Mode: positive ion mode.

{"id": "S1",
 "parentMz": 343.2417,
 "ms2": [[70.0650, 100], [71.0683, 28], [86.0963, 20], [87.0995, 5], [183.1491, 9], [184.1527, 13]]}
Tentatively diprotin A, CCC(C)C(N)C(=O)N1CCCC1C(=O)NC(C(=O)O)C(C)CC or a related isomer (C17H31N3O4, [M+H]+). Class: Carboxylic acids and derivatives. The selected precursor is its M+1 isotope peak. It comes off at 1.9 min. Collision energy 50.

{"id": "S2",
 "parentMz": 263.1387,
 "ms2": [[56.0494, 61, "C3H6N+"], [61.0106, 44], [69.0699, 4, "C5H9+ (C9H10N2O3 lost)"], [70.0650, 100, "C4H8N+ (C10H11NO3 lost)"], [72.0808, 2], [74.0601, 3], [86.0963, 37, "C5H12N+ (C9H7NO3 lost)"], [103.0545, 3], [104.0528, 37], [116.0705, 21, "C5H10NO2+ (C9H9NO lost)"], [120.0807, 35, "C8H10N+ (C6H9NO3 lost)"], [132.1019, 3], [136.0758, 5, "C8H10NO+ (C6H9NO2 lost)"], [169.1332, 2], [172.1159, 2], [215.1401, 3]]}
C14H19N2O3+; most likely C14H18N2O3 as [M+H]+. No structure assigned. This scan alone may not settle the call. The spectrum may be mixed. It comes off at 2.0 min. Collision energy 50.
Structure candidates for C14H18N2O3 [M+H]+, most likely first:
- Prolylyphenylalanine, O=C(O)C(Cc1ccccc1)NC(=O)C1CCCN1, p=0.24
- not listed, p=0.76

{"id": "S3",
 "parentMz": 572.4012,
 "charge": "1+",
 "ms2": [[62.0201, 9], [70.0650, 100, "C4H8N+"], [86.0962, 53, "C5H12N+"], [167.8017, 8], [199.1828, 9], [229.1548, 31, "C11H21N2O3+"], [263.0650, 8], [396.2731, 9, "C22H38NO5+ (C6H16N4O2 lost)"], [439.9265, 9]]}
Ion formula probably C28H54N5O7+. The call may need more than this one scan. It comes off at 2.0 min. Collision energy 50.

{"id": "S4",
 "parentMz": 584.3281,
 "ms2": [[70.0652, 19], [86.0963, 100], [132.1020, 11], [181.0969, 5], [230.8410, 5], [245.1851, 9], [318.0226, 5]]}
Low-mass fragments fit 132.1020 C6H14NO2+, 86.0963 C5H12N+, 70.0652 C4H8N+. No confident formula. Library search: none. It comes off at 2.0 min. Collision energy 50.

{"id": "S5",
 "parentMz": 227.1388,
 "ms2": [[68.0495, 2], [69.0698, 9, "C5H9+ (C6H10N2O3 lost)"], [70.0650, 66, "C4H8N+ (C7H11NO3 lost)"], [84.0443, 19, "C4H6NO+ (C7H13NO2 lost)"], [86.0964, 100, "C5H12N+ (C6H7NO3 lost)"], [125.0706, 2], [181.0964, 8, "C9H13N2O2+ (C2H6O lost)"], [209.0922, 4]]}
C11H19N2O3+; most likely C11H18N2O3 as [M+H]+. No structure assigned. Class: Carboxylic acids and derivatives. The spectrum may be mixed. It comes off at 2.0 min. Collision energy 50.
Structure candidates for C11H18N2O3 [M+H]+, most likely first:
- CCC(C)C1NC(=O)C2C(O)CCN2C1=O, p=0.08
- CCC(C)C1NC(=O)C2CCC(O)N2C1=O, p=0.05
- cyclo(2-Hydroxy-Pro-Leu), CC(C)CC1NC(=O)C2(O)CCCN2C1=O, p=0.04
- Staphyloamide A, CCC(C)C1NC(=O)C2(O)CCCN2C1=O, p=0.04
- CC(C)CC1NC(=O)C2C(O)CCN2C1=O, p=0.03
- not listed, p=0.76

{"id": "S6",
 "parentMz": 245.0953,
 "ms2": [[69.0697, 6, "C5H9+ (C5H8N2O3S lost)"], [86.0963, 100, "C5H12N+ (C5H5NO3S lost)"]]}
C10H17N2O3S+; most likely C10H16N2O3S as [M+H]+. No structure assigned. Class: Carboxylic acids and derivatives. The spectrum may be mixed. It comes off at 2.0 min. Collision energy 50.
Structure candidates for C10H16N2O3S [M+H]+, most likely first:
- Cyclo(L-Pro-OMet), C[S+]([O-])CCC1NC(=O)C2CCCN2C1=O, p=0.15
- not listed, p=0.85

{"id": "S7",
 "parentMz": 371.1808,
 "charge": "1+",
 "ms2": [[55.0544, 15, "C4H7+"], [69.0699, 20, "C5H9+"], [70.0651, 100, "C4H8N+"], [72.0807, 75, "C4H10N+"], [84.0808, 13, "C5H10N+"], [86.0962, 56, "C5H12N+"], [97.0285, 17, "C5H5O2+"], [110.0718, 13], [113.0236, 19, "C5H5O3+"], [122.0965, 11, "C8H12N+"], [127.0865, 45, "C6H11N2O+"], [150.0917, 13, "C9H12NO+"], [155.0815, 37, "C7H11N2O2+"], [162.0919, 11, "C10H12NO+"], [166.0862, 11, "C9H12NO2+"], [168.1020, 14, "C9H14NO2+"], [212.0918, 11, "C10H14NO4+ (C7H13NO3 lost)"], [226.1069, 14, "C11H16NO4+ (C6H11NO3 lost)"]]}
Ion formula probably C17H27N2O7+. It comes off at 2.0 min. Collision energy 50.

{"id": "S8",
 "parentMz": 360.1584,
 "ms2": [[56.0495, 3], [69.0698, 3], [70.0650, 100, "C4H8N+"], [72.0806, 12, "C4H10N+"], [84.0443, 12, "C4H6NO+"], [86.0963, 31, "C5H12N+"], [102.0551, 4], [104.0529, 3], [116.0711, 3], [118.0865, 3], [120.0809, 3], [153.1025, 5, "C8H13N2O+"], [183.1125, 3], [197.1295, 4], [201.1241, 3], [215.1395, 5, "C10H19N2O3+ (C5H7NO2S lost)"], [217.1333, 4], [263.1392, 9, "C14H19N2O3+ (CH7NO2S lost)"]]}
Ion formula probably C15H26N3O5S+. It comes off at 2.0 min. Collision energy 50.

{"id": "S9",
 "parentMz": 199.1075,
 "ms2": [[55.0541, 7, "C4H7+ (C5H8N2O3 lost)"], [69.0697, 12, "C5H9+ (C4H6N2O3 lost)"], [70.0650, 9, "C4H8N+ (C5H7NO3 lost)"], [72.0807, 54, "C4H10N+ (C5H5NO3 lost)"], [86.0963, 100, "C5H12N+ (C4H3NO3 lost)"], [125.0709, 3], [135.0915, 2], [153.1026, 3], [153.1383, 5]]}
C9H15N2O3+; most likely C9H14N2O3 as [M+H]+. No structure assigned. The spectrum may be mixed. It comes off at 1.9 min. Collision energy 50.

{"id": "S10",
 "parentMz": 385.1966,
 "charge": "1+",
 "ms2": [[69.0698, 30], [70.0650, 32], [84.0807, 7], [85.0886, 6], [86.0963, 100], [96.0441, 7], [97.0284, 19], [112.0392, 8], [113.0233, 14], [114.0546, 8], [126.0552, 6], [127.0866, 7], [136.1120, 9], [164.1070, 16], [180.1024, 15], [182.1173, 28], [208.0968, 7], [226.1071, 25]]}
Precursor loses C8H13NO5 to 182.1173. Tentative formulas, best first: C18H29N2O7+ (95% of fragment height). If right, neutral C18H28N2O7, [M+H]+. Under C18H29N2O7+: main product ions: 226.1071 C11H16NO4+, 208.0968 C11H14NO3+, 182.1173 C10H16NO2+, 180.1024 C10H14NO2+, 164.1070 C10H14NO+, 136.1120 C9H14N+, 127.0866 C6H11N2O+, 126.0552 C6H8NO2+, 114.0546 C5H8NO2+, 113.0233 C5H5O3+, 112.0392 C5H6NO2+, 97.0284 C5H5O2+, 96.0441 C5H6NO+, 86.0963 C5H12N+, 84.0807 C5H10N+, 70.0650 C4H8N+, 69.0698 C5H9+. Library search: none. It comes off at 2.0 min. Collision energy 50.

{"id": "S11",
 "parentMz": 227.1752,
 "ms2": [[68.0494, 4], [69.0697, 10, "C5H9+ (C7H14N2O2 lost)"], [70.0650, 82, "C4H8N+ (C8H15NO2 lost)"], [82.0650, 2], [84.0443, 22, "C4H6NO+ (C8H17NO lost)"], [86.0963, 100, "C5H12N+ (C7H11NO2 lost)"], [125.0708, 5, "C6H9N2O+ (C6H14O lost)"], [181.0757, 3], [181.0971, 9], [181.1336, 3], [199.0867, 6], [209.0925, 4]]}
Ion formula C12H23N2O2+; adduct and structure open. Class: Carboxylic acids and derivatives. This scan alone may not settle the call. The spectrum may be mixed. It comes off at 1.9 min. Collision energy 50.

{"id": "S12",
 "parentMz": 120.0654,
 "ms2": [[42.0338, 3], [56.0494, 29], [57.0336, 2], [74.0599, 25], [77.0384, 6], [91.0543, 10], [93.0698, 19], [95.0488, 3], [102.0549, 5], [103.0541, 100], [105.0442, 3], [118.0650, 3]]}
Ion formula C4H10NO3+; adduct and structure open. The spectrum may be mixed. It comes off at 2.0 min. Collision energy 50.

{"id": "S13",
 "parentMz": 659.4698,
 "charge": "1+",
 "ms2": [[70.0651, 21, "C4H8N+"], [72.0807, 71, "C4H10N+"], [86.0963, 100, "C5H12N+"], [124.1628, 4], [171.1492, 20, "C9H19N2O+"], [199.1444, 12, "C10H19N2O2+"], [199.1801, 30, "C11H23N2O+"], [227.1754, 9, "C12H23N2O2+"], [421.2804, 5, "C21H41O8+"], [444.4774, 4], [504.4347, 4]]}
Ion formula probably C32H63N6O8+. It comes off at 2.0 min. Collision energy 50.
Structure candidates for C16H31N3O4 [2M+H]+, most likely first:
- Val-Leu-Val, CC(C)CC(NC(=O)C(N)C(C)C)C(=O)NC(C(=O)O)C(C)C, p=0.18
- Val-Val-Ile, CCC(C)C(NC(=O)C(NC(=O)C(N)C(C)C)C(C)C)C(=O)O, p=0.08
- Val-Ile-Val, CCC(C)C(NC(=O)C(N)C(C)C)C(=O)NC(C(=O)O)C(C)C, p=0.05
- Val-Val-Leu, CC(C)CC(NC(=O)C(NC(=O)C(N)C(C)C)C(C)C)C(=O)O, p=0.04
- not listed, p=0.65

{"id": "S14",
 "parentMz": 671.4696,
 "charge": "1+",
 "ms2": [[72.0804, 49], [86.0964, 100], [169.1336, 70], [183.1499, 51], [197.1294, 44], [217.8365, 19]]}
Low-mass fragments fit 169.1336 C9H17N2O+, 86.0964 C5H12N+, 72.0804 C4H10N+. No confident formula. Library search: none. It comes off at 1.9 min. Collision energy 50.

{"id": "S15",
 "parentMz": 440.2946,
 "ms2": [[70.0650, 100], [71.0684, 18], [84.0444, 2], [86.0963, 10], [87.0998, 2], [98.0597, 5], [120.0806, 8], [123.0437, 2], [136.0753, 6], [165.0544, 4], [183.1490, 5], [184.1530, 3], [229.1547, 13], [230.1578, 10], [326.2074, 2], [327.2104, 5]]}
C22H39N4O5+; most likely C22H38N4O5 as [M+H]+. No structure assigned. Class: Polypeptides. The selected precursor is its M+1 isotope peak. It comes off at 2.0 min. Collision energy 50.

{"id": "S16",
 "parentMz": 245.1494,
 "ms2": [[69.0698, 6, "C5H9+ (C6H12N2O4 lost)"], [86.0963, 100, "C5H12N+ (C6H9NO4 lost)"], [132.1017, 2]]}
C11H21N2O4+; most likely C11H20N2O4 as [M+H]+. No structure assigned. Class: Carboxylic acids and derivatives. The spectrum may be mixed. It comes off at 2.0 min. Collision energy 50.

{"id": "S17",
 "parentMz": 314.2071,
 "ms2": [[70.0650, 100, "C4H8N+"], [72.0807, 12, "C4H10N+"], [86.0964, 4], [120.0809, 4, "C8H10N+ (C7H18N2O4 lost)"], [121.0846, 3], [169.1334, 19, "C9H17N2O+ (C6H11NO3 lost)"], [197.1288, 3], [217.1555, 2]]}
Tentatively Pro-Val-Val, CC(C)C(NC(=O)C(NC(=O)C1CCCN1)C(C)C)C(=O)O or a related isomer (C15H27N3O4, [M+H]+). It comes off at 2.0 min. Collision energy 50.
Structure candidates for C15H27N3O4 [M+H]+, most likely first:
- Pro-Val-Val, CC(C)C(NC(=O)C(NC(=O)C1CCCN1)C(C)C)C(=O)O, p=0.67
- not listed, p=0.33

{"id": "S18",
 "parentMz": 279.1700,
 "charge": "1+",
 "ms2": [[86.0963, 51, "C5H12N+ (C10H11NO3 lost)"], [93.0698, 2], [103.0541, 7, "C8H7+ (C7H16N2O3 lost)"], [120.0807, 100, "C8H10N+ (C7H13NO3 lost)"], [166.0865, 3]]}
Tentatively H-Phe-Leu-OH, CC(C)CC(NC(=O)C(N)Cc1ccccc1)C(=O)O or a related isomer (C15H22N2O3, [M+H]+). Class: Carboxylic acids and derivatives. It comes off at 2.0 min. Collision energy 50.

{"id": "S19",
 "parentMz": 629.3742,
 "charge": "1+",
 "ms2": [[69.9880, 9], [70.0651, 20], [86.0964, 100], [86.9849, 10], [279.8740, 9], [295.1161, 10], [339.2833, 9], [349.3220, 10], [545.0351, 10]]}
Low-mass fragments fit 86.0964 C5H12N+, 70.0651 C4H8N+. No confident formula. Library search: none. It comes off at 2.0 min. Collision energy 50.

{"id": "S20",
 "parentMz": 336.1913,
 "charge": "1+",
 "ms2": [[55.0543, 4], [72.0807, 45, "C4H10N+"], [103.0542, 3], [106.8953, 2], [120.0806, 100, "C8H10N+"], [219.1495, 12, "C13H19N2O+ (C4H7NO3 lost)"]]}
C17H26N3O4+; most likely C17H25N3O4 as [M+H]+. No structure assigned. It comes off at 1.9 min. Collision energy 50.
Structure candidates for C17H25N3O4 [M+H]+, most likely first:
- Phe-Val-Ala, CC(NC(=O)C(NC(=O)C(N)Cc1ccccc1)C(C)C)C(=O)O, p=0.30
- Val-Phe-Ala, CC(NC(=O)C(Cc1ccccc1)NC(=O)C(N)C(C)C)C(=O)O, p=0.09
- Val-Ala-Phe, CC(NC(=O)C(N)C(C)C)C(=O)NC(Cc1ccccc1)C(=O)O, p=0.04
- not listed, p=0.57

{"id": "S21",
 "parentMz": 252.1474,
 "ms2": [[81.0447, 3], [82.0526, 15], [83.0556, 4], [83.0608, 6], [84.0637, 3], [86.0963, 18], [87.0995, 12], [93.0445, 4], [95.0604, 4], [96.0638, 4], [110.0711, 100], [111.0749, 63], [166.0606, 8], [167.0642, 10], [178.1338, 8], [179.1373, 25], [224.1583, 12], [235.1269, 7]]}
Low-mass fragments fit 110.0711 C5H8N3+, 86.0963 C5H12N+. No confident formula. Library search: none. The spectrum may be mixed. It comes off at 2.0 min. Collision energy 50.

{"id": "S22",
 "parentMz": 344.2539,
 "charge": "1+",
 "ms2": [[69.0698, 7, "C5H9+"], [70.0649, 2], [72.0807, 9, "C4H10N+"], [86.0963, 100, "C5H12N+"], [185.1648, 2], [199.1802, 10, "C11H23N2O+ (C6H11NO3 lost)"]]}
Tentatively Leu-Ile-Val, CCC(C)C(NC(=O)C(N)CC(C)C)C(=O)NC(C(=O)O)C(C)C or a related isomer (C17H33N3O4, [M+H]+). It comes off at 2.0 min. Collision energy 50.
Structure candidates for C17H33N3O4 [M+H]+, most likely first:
- Ile-Ile-Val, CCC(C)C(N)C(=O)NC(C(=O)NC(C(=O)O)C(C)C)C(C)CC, p=0.08
- Leu-Ile-Val, CCC(C)C(NC(=O)C(N)CC(C)C)C(=O)NC(C(=O)O)C(C)C, p=0.07
- Ile-Leu-Val, CCC(C)C(N)C(=O)NC(CC(C)C)C(=O)NC(C(=O)O)C(C)C, p=0.06
- Leu-Leu-Val, CC(C)CC(N)C(=O)NC(CC(C)C)C(=O)NC(C(=O)O)C(C)C, p=0.04
- not listed, p=0.75

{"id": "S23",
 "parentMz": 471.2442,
 "ms2": [[55.0542, 11, "C4H7+"], [70.0650, 88, "C4H8N+"], [72.0806, 81, "C4H10N+"], [73.0841, 7], [84.0443, 57, "C4H6NO+"], [86.0963, 100, "C5H12N+"], [102.0556, 20, "C4H8NO2+"], [112.1116, 8, "C7H14N+"], [116.0707, 9, "C5H10NO2+"], [127.0866, 21, "C6H11N2O+"], [132.1019, 9, "C6H14NO2+"], [141.1024, 12, "C7H13N2O+"], [148.0601, 10, "C5H10NO4+"], [155.0807, 8, "C7H11N2O2+"], [169.0974, 9, "C8H13N2O2+"], [183.1493, 11, "C10H19N2O+"], [197.1280, 8, "C10H17N2O2+"], [198.0536, 7]]}
C21H35N4O8+; most likely C21H34N4O8 as [M+H]+. No structure assigned. It comes off at 1.9 min. Collision energy 50.
Structure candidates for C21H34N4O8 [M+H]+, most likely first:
- CCC(C)C(NC(=O)C1CCC(=O)N1)C(=O)NC(C(=O)NC(CCC(=O)O)C(=O)O)C(C)C (in silico), p=0.15
- CC(C)CC(NC(=O)C1CCC(=O)N1)C(=O)NC(C(=O)NC(CCC(=O)O)C(=O)O)C(C)C (in silico), p=0.03
- not listed, p=0.82

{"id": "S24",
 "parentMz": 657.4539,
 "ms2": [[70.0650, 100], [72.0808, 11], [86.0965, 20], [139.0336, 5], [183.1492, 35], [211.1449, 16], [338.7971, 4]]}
Low-mass fragments fit 86.0965 C5H12N+, 72.0808 C4H10N+, 70.0650 C4H8N+. No confident formula. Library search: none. It comes off at 1.9 min. Collision energy 50.

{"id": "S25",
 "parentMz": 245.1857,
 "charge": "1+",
 "ms2": [[69.0698, 7, "C5H9+ (C7H16N2O3 lost)"], [86.0964, 100, "C5H12N+ (C7H13NO3 lost)"], [132.1019, 2]]}
Tentatively H-Leu-Ile-OH, CCC(C)C(NC(=O)C(N)CC(C)C)C(=O)O or a related isomer (C12H24N2O3, [M+H]+). Class: Carboxylic acids and derivatives. It comes off at 1.9 min. Collision energy 50.
Structure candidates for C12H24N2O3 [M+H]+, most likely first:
- Isoleucylisoleucine, CCC(C)C(N)C(=O)NC(C(=O)O)C(C)CC, p=0.06
- Leucylleucine, CC(C)CC(N)C(=O)NC(CC(C)C)C(=O)O, p=0.05
- H-Leu-Ile-OH, CCC(C)C(NC(=O)C(N)CC(C)C)C(=O)O, p=0.05
- H-Ile-Leu-OH, CCC(C)C(N)C(=O)NC(CC(C)C)C(=O)O, p=0.04
- not listed, p=0.80

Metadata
Species: Escherichia coli
Instrument: Thermo Orbitrap Exploris 240
Time: 2 h
Strain: clinical isolate
Material: culture supernatant
Dose: 4x MIC
Data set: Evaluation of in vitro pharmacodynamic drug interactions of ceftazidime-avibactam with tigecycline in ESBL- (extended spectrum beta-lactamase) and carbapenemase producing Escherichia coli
